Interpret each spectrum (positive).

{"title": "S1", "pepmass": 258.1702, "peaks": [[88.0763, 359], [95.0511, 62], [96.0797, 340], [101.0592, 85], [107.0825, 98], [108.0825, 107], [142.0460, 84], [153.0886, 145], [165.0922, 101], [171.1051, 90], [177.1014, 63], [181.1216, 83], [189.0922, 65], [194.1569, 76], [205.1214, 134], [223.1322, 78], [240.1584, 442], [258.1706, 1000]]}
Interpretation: Likely formula C13H23NO4 ([M+H]+, ion C13H24NO4+). Retention 151 s.

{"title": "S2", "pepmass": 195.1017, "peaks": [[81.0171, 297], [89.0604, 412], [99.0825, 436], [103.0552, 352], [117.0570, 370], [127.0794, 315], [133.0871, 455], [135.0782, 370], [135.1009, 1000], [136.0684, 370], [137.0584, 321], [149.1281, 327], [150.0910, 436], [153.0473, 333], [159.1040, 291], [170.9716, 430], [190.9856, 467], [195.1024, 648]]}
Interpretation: Best ion formula, uncertain: C11H15O3+. Much of the strong signal is not assigned to this ion. Retention 75 s.

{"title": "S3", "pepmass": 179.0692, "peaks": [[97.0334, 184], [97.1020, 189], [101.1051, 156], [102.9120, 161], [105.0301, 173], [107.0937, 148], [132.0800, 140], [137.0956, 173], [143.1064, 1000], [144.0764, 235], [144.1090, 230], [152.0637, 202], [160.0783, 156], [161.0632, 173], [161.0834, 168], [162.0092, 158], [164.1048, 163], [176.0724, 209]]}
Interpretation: No confident match or formula. Retention 76 s.

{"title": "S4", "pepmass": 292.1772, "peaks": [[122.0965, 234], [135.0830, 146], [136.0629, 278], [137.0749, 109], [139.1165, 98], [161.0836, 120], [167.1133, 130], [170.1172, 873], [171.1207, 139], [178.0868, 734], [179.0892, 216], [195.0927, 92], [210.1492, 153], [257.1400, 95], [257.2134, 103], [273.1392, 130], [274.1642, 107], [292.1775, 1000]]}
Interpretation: Losses from the precursor: H2O + NH3 to 257.1400. Small ions: 122.0965 C8H12N+. Retention 196 s.

{"title": "S5", "pepmass": 291.2068, "peaks": [[122.0956, 20], [123.0778, 25], [132.0813, 39], [136.0635, 34], [147.1152, 23], [150.0898, 21], [152.1072, 91, "C9H14NO+"], [160.0747, 92, "C10H10NO+"], [161.0807, 25], [170.1177, 1000, "C9H16NO2+"], [171.1205, 106], [178.0854, 691, "C10H12NO2+"], [179.0881, 126], [210.1484, 113, "C12H20NO2+ loss of C5H7N"], [211.1474, 41, "C16H19+ loss of CH8N2O2"], [274.1789, 48, "C17H24NO2+ loss of NH3"], [275.1834, 33], [291.2067, 290, "C17H27N2O2+ (precursor)"]]}
Interpretation: Best ion formula, uncertain: C17H27N2O2+. Estimated probability 0.81. Retention 189 s.

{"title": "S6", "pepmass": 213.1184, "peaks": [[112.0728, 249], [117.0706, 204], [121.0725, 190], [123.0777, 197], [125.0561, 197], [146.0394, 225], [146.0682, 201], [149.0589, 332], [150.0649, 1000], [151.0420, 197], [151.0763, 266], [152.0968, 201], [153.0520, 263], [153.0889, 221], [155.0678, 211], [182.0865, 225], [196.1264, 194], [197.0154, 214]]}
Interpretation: No annotation. Retention 71 s.

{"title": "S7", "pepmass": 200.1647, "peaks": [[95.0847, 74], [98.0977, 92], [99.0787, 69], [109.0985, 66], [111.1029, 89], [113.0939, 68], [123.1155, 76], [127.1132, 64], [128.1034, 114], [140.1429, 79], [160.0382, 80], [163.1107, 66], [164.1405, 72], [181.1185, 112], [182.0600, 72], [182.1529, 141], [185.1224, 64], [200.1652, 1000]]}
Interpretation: Likely formula C11H21NO2 ([M+H]+, ion C11H22NO2+). Retention 219 s.

{"title": "S8", "pepmass": 180.1020, "peaks": [[91.0507, 49], [95.0485, 81, "C6H7O+ loss of C4H7NO"], [99.0410, 73], [107.0836, 57], [113.0581, 85], [120.0797, 68], [121.0663, 46], [126.0665, 58], [134.0955, 539], [137.0622, 62], [148.0767, 59], [151.1256, 64], [162.0912, 416, "C10H12NO+ loss of H2O"], [163.0448, 66], [163.0947, 59], [168.0680, 58], [174.9902, 53], [180.1022, 1000, "C10H14NO2+ (precursor)"]]}
Interpretation: Best ion formula, uncertain: C10H14NO2+. This ion alone may not settle the call. Estimated probability 0.67. Retention 196 s.

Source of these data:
Sample origin: Homo sapiens
MS platform: maXis
Preparation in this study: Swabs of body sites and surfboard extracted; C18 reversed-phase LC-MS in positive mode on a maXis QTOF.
Run details: method: C18 reversed phase, positive mode, maXis; material: skin swab: Ear
Study: Surferbiome Ireland
